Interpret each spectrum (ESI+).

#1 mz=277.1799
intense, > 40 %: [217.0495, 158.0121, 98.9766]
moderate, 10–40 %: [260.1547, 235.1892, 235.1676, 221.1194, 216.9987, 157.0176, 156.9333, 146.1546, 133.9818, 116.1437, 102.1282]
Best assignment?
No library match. Formula: undetermined. Precursor loses NH3 to 260.1547. Small ions: 146.1546 C8H20NO+, 116.1437 C7H18N+, 102.1282 C6H16N+. Retention time: 12.5 min.

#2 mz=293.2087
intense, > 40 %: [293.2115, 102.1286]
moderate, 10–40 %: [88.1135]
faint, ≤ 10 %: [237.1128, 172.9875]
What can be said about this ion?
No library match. Formula: undetermined. Small ions: 102.1286 C6H16N+, 88.1135 C5H14N+. Retention time: 16.6 min.

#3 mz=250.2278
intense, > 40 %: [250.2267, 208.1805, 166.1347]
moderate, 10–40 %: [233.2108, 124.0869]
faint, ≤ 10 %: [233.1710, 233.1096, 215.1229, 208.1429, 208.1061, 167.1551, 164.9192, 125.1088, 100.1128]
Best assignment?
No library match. Ranked ion formulas (unconfirmed): C15H28N3+, score 0.36. Precursor loses C3H6 to 208.1805. Small ions: 167.1551 C10H19N2+, 100.1128 C6H14N+. Retention time: 18.0 min.

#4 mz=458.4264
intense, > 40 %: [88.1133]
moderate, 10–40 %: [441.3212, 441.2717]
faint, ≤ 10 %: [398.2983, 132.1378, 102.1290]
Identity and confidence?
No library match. Formula: undetermined. Small ions: 132.1378 C7H18NO+, 102.1290 C6H16N+, 88.1133 C5H14N+. Retention time: 16.9 min.

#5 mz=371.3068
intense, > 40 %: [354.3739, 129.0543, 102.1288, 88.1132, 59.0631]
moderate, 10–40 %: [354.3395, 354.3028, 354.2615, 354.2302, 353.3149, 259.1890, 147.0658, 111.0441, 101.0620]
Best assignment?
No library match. Formula: undetermined. Small ions: 102.1288 C6H16N+, 88.1132 C5H14N+. Retention time: 14.2 min.

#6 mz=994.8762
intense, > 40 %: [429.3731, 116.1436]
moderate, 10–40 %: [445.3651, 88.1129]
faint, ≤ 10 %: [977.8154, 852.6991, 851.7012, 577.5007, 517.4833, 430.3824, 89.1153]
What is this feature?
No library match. Formula: undetermined. Small ions: 116.1436 C7H18N+, 88.1129 C5H14N+. Retention time: 10.1 min.

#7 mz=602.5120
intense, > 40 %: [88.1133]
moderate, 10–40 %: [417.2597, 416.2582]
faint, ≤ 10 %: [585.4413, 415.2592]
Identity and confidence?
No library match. Ranked ion formulas (unconfirmed): C38H68NO4+, score 0.18. Small ions: 88.1133 C5H14N+. Retention time: 12.9 min.

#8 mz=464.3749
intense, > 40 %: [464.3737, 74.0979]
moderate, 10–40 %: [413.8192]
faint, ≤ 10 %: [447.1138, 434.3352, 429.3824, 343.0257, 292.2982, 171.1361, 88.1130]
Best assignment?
Ion formula probably C28H50NO4+. A better scan would help confirm this. Retention time: 9.1 min.

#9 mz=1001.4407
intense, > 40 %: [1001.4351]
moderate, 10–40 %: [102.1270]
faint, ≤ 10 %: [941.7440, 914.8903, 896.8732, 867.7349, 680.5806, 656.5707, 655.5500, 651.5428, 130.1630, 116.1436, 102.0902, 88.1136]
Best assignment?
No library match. Formula: undetermined. Small ions: 116.1436 C7H18N+, 102.1270 C6H16N+. Retention time: 10.4 min.

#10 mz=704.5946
intense, > 40 %: [704.5875, 687.5700 [C47H75O3+ (NH3 lost)], 369.3517 [C27H45+], 319.2263 [C20H31O3+]]
faint, ≤ 10 %: [686.6757, 301.2169 [C20H29O2+], 184.0721]
Identity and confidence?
Probably CE 20:5;O, C47H74O3, as [M+NH4]+. (p = 0.88). Retention time: 9.4 min.

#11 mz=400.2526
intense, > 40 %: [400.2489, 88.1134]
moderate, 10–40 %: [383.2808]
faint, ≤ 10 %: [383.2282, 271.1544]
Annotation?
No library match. Ranked ion formulas (unconfirmed): C17H38NO9+, score 0.27. Small ions: 88.1134 C5H14N+. Retention time: 14.8 min.

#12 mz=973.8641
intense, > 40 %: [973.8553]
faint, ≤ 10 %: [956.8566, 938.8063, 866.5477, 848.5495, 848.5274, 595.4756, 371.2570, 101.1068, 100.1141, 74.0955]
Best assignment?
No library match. Formula: undetermined. Small ions: 101.1068 C5H13N2+, 74.0955 C4H12N+. Retention time: 9.6 min.

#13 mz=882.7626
intense, > 40 %: [882.7515 [C56H100NO6+ precursor]]
moderate, 10–40 %: [865.7220, 561.4891 [C36H65O4+]]
faint, ≤ 10 %: [864.8148, 623.5034 [C41H67O4+], 611.5027 [C40H67O4+], 597.4893 [C39H65O4+], 589.5193 [C38H69O4+], 587.5062 [C38H67O4+], 585.4866 [C38H65O4+], 583.4714 [C38H63O4+], 563.5042 [C36H67O4+], 549.4908 [C35H65O4+], 197.0807 [C10H13O4+]]
Which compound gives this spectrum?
Ion formula probably C56H100NO6+. Retention time: 10.0 min.

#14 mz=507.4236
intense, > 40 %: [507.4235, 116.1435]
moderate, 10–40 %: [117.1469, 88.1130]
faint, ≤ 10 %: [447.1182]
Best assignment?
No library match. Formula: undetermined. Small ions: 116.1435 C7H18N+, 88.1130 C5H14N+. Retention time: 17.4 min.

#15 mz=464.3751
intense, > 40 %: [464.3709 [C28H50NO4+ precursor], 74.0976 [C4H12N+]]
moderate, 10–40 %: [447.1103]
faint, ≤ 10 %: [447.3516, 431.0916, 429.3703, 343.0177, 341.0065, 171.1372 [C10H19O2+], 102.1311, 88.1131 [C5H14N+]]
What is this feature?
Ion formula probably C28H50NO4+. (p = 0.76). Retention time: 11.5 min.

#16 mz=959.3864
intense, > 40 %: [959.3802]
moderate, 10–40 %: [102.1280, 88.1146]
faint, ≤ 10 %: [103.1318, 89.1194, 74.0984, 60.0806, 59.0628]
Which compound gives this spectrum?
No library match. Formula: undetermined. Small ions: 102.1280 C6H16N+, 60.0806 C3H10N+. Retention time: 10.4 min.

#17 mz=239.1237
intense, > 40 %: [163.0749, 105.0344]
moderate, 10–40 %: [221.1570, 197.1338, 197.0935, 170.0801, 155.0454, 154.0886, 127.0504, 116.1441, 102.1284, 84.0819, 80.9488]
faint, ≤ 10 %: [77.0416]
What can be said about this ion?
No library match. Formula: undetermined. Small ions: 84.0819 C5H10N+. Commonly read as 84.0819 (lysine or pipecolate immonium), though other structures fit. Retention time: 12.7 min.

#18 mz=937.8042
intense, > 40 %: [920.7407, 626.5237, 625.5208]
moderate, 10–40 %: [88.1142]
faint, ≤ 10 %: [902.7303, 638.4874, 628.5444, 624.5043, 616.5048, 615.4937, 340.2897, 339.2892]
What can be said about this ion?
Ion formula probably C60H106NO6+. Retention time: 9.7 min.

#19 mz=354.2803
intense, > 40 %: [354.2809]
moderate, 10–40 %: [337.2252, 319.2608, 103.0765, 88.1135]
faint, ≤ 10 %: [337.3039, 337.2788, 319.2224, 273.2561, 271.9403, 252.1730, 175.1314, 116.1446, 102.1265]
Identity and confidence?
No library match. Formula: undetermined. Small ions: 116.1446 C7H18N+, 103.0765 C5H11O2+. Retention time: 13.1 min.

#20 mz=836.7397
intense, > 40 %: [563.4647 [C35H63O5+], 537.4521 [C33H61O5+]]
moderate, 10–40 %: [819.7083 [C51H95O7+ (NH3 lost)], 591.4960 [C37H67O5+], 577.5175 [C37H69O4+], 565.4814 [C35H65O5+], 551.5053 [C35H67O4+], 549.4854 [C35H65O4+], 523.4739 [C33H63O4+], 521.4531, 184.0715]
faint, ≤ 10 %: [801.6870, 777.5995, 619.5188]
Which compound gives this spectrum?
Likely formula C51H94O7 ([M+NH4]+, ion C51H98NO7+). (p = 0.96). Retention time: 9.2 min.

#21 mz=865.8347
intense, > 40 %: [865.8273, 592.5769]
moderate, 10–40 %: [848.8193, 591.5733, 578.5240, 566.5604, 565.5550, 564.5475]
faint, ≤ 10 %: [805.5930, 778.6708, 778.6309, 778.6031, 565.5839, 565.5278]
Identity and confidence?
Ion formula probably C55H110NO5+. Retention time: 11.2 min.

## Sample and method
Study design: Postmortem serum from infants who died of Sudden Infant Death Syndrome was compared with control infants by lipidomics. Pooled plasma, experiment pool and lipid standard runs serve as quality and reference samples.
Method: positive mode
Run type: pooled QC
Project: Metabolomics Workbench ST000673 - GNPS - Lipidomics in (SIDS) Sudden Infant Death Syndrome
